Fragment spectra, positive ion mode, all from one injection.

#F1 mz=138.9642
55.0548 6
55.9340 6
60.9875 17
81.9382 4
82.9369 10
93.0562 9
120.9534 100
Reads as inorganic or metal-containing ion.

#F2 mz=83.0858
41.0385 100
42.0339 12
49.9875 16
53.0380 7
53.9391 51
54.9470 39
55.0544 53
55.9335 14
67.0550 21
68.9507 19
Best ion formula, uncertain: C6H11+. The call may need more than this one scan.
Peak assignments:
- 41.0385: C3H5+ (C3H6 lost)
- 53.0380: C4H5+ (C2H6 lost)
- 55.0544: C4H7+ (C2H4 lost)
- 67.0550: C5H7+ (CH4 lost)

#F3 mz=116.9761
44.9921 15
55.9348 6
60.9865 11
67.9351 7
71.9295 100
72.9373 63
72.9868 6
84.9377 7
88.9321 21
Reads as inorganic or metal-containing ion.

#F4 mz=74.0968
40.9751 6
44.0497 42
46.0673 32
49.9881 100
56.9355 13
Composition C4H12N+; not identified further. Possibly formed in the source. Much of the strong signal is not assigned to this ion.

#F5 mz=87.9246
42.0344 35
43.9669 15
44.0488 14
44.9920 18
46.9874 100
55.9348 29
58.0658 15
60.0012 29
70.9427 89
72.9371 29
Reads as inorganic or metal-containing ion.

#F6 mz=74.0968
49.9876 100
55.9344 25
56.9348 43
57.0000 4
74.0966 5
Composition C4H12N+; not identified further. Possibly formed in the source. Much of the strong signal is not assigned to this ion.

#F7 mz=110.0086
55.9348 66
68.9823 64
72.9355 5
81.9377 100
Reads as inorganic or metal-containing ion.

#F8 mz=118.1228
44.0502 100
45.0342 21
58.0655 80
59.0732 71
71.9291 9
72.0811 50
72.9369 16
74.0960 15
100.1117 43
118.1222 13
Likely N,N-Diethylethanolamine, CCN(CC)CCO (C6H15NO, [M+H]+). Likely class: Organonitrogen compounds.
Chance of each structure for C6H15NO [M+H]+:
- N,N-Diethylethanolamine, CCN(CC)CCO 0.79
- something else 0.21
Peak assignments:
- 44.0502: C2H6N+ (C4H10O lost)
- 45.0342: C2H5O+ (C4H11N lost)
- 58.0655: C3H8N+ (C3H8O lost)
- 72.0811: C4H10N+ (C2H6O lost)
- 74.0960: C4H12N+ (C2H4O lost)
- 100.1117: C6H14N+ (H2O lost)
- 118.1222: C6H16NO+ precursor

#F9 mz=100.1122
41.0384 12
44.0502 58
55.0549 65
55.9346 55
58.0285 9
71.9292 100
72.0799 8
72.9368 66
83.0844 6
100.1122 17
Ion C6H14N+, likely [M+H]+ of C6H13N; structure open. Much of the strong signal is not assigned to this ion.

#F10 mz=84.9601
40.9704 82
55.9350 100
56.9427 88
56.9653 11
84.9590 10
Reads as inorganic or metal-containing ion.

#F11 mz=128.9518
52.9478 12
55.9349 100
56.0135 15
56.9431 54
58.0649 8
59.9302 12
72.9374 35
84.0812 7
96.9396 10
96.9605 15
Reads as inorganic or metal-containing ion.

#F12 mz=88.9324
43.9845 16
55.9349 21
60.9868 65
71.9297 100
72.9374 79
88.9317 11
Reads as inorganic or metal-containing ion.

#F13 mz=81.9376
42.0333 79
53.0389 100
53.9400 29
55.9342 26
Unknown.

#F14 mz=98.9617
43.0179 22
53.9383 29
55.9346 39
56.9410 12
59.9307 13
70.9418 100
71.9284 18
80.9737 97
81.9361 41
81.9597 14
Reads as inorganic or metal-containing ion.

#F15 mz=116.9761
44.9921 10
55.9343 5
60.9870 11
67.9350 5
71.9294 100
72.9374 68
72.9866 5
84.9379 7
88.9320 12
Reads as inorganic or metal-containing ion.

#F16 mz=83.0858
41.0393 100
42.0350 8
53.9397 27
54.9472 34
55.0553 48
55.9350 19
Best ion formula, uncertain: C6H11+. The call may need more than this one scan.

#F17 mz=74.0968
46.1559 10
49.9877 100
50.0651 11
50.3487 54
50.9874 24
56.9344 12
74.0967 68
Composition C4H12N+; not identified further. Possibly formed in the source. Much of the strong signal is not assigned to this ion.

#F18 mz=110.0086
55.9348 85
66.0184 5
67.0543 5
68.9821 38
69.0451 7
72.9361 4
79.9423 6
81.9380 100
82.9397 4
Reads as inorganic or metal-containing ion.

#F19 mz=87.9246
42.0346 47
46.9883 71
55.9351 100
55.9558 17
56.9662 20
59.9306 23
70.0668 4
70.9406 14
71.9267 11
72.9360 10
Reads as inorganic or metal-containing ion.

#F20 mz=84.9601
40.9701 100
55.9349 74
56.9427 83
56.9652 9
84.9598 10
Reads as inorganic or metal-containing ion.

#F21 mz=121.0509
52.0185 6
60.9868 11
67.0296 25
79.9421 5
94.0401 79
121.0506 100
Likely Purine, c1ncc2nc[nH]c2n1 (C5H4N4, [M+H]+). Likely class: Diazines.
Chance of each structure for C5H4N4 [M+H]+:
- Purine, c1ncc2nc[nH]c2n1 0.80
- 4-aminopyrimidine-5-carbonitrile, N#Cc1cncnc1N 0.04
- 1H-pyrrolo[2,3-d]imidazol-5-imine, N=C1C=c2[nH]cnc2=N1 0.03
- something else 0.13
Peak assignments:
- 52.0185: C3H2N+ (C2H3N3 lost)
- 67.0296: C3H3N2+ (C2H2N2 lost)
- 94.0401: C4H4N3+ (HCN lost)
- 121.0506: C5H5N4+ precursor

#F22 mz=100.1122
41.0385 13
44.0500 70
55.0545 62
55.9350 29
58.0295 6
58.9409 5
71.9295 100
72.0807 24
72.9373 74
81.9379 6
Ion C6H14N+, likely [M+H]+ of C6H13N; structure open. Much of the strong signal is not assigned to this ion.

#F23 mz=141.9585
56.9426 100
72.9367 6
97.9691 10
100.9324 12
Reads as inorganic or metal-containing ion.

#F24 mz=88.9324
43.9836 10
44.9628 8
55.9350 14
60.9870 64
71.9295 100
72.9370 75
Reads as inorganic or metal-containing ion.

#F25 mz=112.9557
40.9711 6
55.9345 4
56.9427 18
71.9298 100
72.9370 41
Reads as inorganic or metal-containing ion.

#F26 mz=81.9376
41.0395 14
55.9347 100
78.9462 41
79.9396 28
Reads as inorganic or metal-containing ion.

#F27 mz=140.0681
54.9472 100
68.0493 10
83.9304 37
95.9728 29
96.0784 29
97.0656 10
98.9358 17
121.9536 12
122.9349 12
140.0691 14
Best ion formula, uncertain: C5H11NNaO2+. The call may need more than this one scan. Much of the strong signal is not assigned to this ion.

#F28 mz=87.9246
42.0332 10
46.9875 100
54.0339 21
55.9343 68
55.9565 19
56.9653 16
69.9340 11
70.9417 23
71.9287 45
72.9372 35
Reads as inorganic or metal-containing ion.

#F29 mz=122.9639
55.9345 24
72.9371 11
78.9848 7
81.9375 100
Reads as inorganic or metal-containing ion.

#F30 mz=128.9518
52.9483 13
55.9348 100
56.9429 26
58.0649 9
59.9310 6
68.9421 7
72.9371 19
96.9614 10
Reads as inorganic or metal-containing ion.

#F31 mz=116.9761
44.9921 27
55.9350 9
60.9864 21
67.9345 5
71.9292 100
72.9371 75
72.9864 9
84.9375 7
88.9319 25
Reads as inorganic or metal-containing ion.

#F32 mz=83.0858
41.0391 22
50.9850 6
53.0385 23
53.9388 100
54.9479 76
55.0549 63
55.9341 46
Best ion formula, uncertain: C6H11+. The call may need more than this one scan. Much of the strong signal is not assigned to this ion.

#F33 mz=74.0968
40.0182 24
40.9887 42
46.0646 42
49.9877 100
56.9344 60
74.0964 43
Composition C4H12N+; not identified further. Possibly formed in the source. Much of the strong signal is not assigned to this ion.

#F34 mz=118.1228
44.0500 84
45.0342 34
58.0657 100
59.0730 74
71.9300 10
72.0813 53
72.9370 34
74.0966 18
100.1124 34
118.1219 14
Likely N,N-Diethylethanolamine, CCN(CC)CCO (C6H15NO, [M+H]+). Likely class: Organonitrogen compounds.
Chance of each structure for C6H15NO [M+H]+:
- N,N-Diethylethanolamine, CCN(CC)CCO 0.79
- something else 0.21
Peak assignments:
- 44.0500: C2H6N+ (C4H10O lost)
- 45.0342: C2H5O+ (C4H11N lost)
- 58.0657: C3H8N+ (C3H8O lost)
- 72.0813: C4H10N+ (C2H6O lost)
- 74.0966: C4H12N+ (C2H4O lost)
- 100.1124: C6H14N+ (H2O lost)
- 118.1219: C6H16NO+ precursor

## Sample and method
Organism or sample type: Homo sapiens
Instrument: 6545 Q-TOF LC/MS
Study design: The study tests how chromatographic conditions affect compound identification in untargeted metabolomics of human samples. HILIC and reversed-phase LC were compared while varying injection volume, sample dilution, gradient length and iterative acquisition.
This injection: dose: 20 uL injection
Data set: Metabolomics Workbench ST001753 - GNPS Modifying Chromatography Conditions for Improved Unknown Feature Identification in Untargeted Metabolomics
